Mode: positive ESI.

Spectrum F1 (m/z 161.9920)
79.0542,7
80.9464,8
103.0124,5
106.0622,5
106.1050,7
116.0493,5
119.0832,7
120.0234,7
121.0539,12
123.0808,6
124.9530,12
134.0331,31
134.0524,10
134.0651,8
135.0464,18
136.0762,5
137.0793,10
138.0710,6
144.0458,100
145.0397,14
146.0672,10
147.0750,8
Formula: undetermined. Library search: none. Retention time: 181 s.

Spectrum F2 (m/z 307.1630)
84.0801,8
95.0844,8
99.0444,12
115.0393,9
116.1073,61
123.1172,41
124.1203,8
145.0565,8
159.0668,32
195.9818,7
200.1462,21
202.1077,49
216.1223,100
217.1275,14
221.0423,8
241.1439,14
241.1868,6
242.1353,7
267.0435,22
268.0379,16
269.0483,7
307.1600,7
Fragments with one fitting formula: 159.0668 C8H7N4+, 123.1172 C9H15+, 116.1073 C6H14NO+, 115.0393 C5H7O3+, 99.0444 C5H7O2+. Formula: undetermined. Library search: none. Retention time: 187 s.

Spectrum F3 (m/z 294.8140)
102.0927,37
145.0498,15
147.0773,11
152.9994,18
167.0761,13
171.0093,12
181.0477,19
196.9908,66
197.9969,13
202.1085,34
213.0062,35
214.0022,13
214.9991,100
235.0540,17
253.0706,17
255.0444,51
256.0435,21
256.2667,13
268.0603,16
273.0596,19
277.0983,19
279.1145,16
Ion formula probably C4HBrKO4S2+. Some main peaks are unassigned, so the spectrum may be mixed. Retention time: 182 s.

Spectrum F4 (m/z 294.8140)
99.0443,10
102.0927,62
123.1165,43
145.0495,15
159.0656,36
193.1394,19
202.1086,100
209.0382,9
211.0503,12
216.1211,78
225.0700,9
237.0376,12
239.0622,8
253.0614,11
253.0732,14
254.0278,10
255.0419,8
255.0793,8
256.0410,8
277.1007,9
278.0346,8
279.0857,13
Formula: undetermined. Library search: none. Retention time: 180 s.

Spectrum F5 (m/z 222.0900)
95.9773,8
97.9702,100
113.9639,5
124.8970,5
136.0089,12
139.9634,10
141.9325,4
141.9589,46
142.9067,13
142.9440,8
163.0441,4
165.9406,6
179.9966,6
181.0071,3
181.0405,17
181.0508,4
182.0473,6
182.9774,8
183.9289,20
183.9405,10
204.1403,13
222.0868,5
Reads as iron adduct ion (FeC6H20N3O2+). Retention time: 185 s.

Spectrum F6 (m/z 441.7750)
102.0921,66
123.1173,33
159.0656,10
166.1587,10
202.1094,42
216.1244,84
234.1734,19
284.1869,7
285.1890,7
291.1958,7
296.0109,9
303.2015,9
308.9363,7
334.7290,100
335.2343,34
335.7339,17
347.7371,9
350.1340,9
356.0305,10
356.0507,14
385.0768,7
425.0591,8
Fragments with one fitting formula: 166.1587 C11H20N+, 123.1173 C9H15+, 102.0921 C5H12NO+. Formula: undetermined. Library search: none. Retention time: 180 s.

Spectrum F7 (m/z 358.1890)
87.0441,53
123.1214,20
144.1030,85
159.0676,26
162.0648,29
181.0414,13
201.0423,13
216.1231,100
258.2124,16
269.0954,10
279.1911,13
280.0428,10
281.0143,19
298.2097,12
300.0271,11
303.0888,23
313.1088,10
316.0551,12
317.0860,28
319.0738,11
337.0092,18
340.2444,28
Fragments with one fitting formula: 144.1030 C7H14NO2+, 87.0441 C4H7O2+. Formula: undetermined. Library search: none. Retention time: 191 s.

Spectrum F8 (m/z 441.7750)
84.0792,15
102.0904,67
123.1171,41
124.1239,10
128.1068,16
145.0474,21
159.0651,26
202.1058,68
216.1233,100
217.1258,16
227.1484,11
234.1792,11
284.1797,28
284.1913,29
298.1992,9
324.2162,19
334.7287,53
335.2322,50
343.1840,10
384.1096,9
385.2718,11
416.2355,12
Fragments with one fitting formula: 123.1171 C9H15+. Formula: undetermined. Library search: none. Retention time: 179 s.

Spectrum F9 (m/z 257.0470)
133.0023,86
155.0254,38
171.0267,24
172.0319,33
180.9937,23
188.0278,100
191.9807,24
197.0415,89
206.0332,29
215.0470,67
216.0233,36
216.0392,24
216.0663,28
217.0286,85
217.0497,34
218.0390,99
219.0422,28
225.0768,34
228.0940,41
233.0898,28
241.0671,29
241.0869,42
Ion formula probably C10H10N4NaOS+. Retention time: 185 s.

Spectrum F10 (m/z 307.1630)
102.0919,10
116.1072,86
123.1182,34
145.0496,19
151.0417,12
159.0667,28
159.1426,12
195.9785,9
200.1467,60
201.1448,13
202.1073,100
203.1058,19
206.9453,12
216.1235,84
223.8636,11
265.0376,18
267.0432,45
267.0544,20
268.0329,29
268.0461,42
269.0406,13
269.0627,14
Fragments with one fitting formula: 159.0667 C8H7N4+, 116.1072 C6H14NO+, 102.0919 C5H12NO+. Formula: undetermined. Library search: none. Retention time: 188 s.

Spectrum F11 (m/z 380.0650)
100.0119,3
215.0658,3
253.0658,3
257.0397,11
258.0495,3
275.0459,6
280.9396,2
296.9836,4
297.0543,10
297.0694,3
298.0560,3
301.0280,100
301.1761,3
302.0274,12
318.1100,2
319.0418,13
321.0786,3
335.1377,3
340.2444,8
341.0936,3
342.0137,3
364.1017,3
Formula: undetermined. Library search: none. Retention time: 177 s.

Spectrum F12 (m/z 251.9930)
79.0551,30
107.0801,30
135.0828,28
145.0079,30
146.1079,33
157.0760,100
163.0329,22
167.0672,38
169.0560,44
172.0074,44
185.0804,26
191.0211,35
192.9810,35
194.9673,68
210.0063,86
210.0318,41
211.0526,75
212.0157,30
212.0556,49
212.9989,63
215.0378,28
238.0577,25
Formula: undetermined. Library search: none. Retention time: 189 s.

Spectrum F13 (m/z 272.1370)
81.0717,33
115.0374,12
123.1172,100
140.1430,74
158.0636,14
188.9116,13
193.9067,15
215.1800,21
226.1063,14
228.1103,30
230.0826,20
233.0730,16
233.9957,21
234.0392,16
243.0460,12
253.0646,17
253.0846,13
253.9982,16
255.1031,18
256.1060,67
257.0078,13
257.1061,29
Fragments with one fitting formula: 140.1430 C9H18N+, 123.1172 C9H15+. Formula: undetermined. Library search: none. Retention time: 180 s.

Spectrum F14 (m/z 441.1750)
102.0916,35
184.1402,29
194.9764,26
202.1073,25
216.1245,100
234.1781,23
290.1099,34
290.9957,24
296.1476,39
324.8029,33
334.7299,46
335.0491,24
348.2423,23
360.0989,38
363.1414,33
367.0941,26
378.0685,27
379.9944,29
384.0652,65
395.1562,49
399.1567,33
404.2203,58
Fragments with one fitting formula: 102.0916 C5H12NO+. Formula: undetermined. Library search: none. Retention time: 184 s.

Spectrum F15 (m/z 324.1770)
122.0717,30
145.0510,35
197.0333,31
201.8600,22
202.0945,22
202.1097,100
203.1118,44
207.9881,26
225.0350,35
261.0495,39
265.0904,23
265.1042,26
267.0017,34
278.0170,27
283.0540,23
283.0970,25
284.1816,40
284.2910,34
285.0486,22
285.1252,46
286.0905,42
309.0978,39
Precursor loses C3H9N to 265.1042. Fragments with one fitting formula: 122.0717 C6H8N3+. Formula: undetermined. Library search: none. Retention time: 180 s.

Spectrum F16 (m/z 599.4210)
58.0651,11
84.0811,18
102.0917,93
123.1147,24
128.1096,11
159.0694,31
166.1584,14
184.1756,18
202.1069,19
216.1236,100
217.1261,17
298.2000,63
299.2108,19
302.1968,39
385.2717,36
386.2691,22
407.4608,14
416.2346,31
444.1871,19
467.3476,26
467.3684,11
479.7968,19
Fragments with one fitting formula: 102.0917 C5H12NO+, 84.0811 C5H10N+, 58.0651 C3H8N+. Commonly read as 84.0811 (lysine or pipecolate immonium), though other structures fit. Formula: undetermined. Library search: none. Retention time: 177 s.

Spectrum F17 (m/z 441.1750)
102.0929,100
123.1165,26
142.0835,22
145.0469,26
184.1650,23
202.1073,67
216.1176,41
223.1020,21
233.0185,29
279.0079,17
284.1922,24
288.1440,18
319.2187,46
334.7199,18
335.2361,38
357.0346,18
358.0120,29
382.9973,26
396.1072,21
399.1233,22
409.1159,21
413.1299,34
Fragments with one fitting formula: 123.1165 C9H15+. Formula: undetermined. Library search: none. Retention time: 185 s.

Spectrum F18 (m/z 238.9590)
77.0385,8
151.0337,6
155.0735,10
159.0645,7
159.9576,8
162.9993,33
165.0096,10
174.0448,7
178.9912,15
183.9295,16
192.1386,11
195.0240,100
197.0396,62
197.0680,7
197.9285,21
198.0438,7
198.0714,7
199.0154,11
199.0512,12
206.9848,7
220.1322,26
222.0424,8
Formula: undetermined. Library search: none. Retention time: 187 s.

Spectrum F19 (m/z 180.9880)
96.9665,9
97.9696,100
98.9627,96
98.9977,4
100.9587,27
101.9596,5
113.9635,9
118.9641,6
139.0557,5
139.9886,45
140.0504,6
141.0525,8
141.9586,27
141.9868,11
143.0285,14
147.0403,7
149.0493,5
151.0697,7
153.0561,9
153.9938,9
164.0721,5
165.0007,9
Likely inorganic or metal-containing ion. Retention time: 192 s.

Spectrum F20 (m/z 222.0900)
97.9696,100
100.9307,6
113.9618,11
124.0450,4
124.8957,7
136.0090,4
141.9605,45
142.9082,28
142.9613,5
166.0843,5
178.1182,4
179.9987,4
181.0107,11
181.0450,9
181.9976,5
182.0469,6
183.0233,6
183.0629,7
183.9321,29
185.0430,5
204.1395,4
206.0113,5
Reads as iron adduct ion (FeC6H20N3O2+). Retention time: 186 s.

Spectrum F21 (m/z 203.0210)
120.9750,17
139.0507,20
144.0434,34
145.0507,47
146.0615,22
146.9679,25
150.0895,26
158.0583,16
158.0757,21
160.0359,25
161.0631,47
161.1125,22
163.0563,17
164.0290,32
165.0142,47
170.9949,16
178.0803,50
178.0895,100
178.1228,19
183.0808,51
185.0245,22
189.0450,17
Precursor loses CH4O to 170.9949. Fragments with one fitting formula: 139.0507 C6H7N2O2+. Formula: undetermined. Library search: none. Retention time: 180 s.

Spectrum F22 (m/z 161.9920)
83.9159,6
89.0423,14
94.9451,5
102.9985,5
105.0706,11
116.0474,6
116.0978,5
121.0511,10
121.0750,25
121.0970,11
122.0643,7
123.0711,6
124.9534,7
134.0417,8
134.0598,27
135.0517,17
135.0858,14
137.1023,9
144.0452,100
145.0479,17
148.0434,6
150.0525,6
Formula: undetermined. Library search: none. Retention time: 182 s.

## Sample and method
Sample origin: Lecanicillium psalliotae
Mass spectrometer: Xevo TQ MS
This injection: medium: brown rice; strain: H35
Dataset: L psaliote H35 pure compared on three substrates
Keywords: Hyperparasite fungi
MassIVE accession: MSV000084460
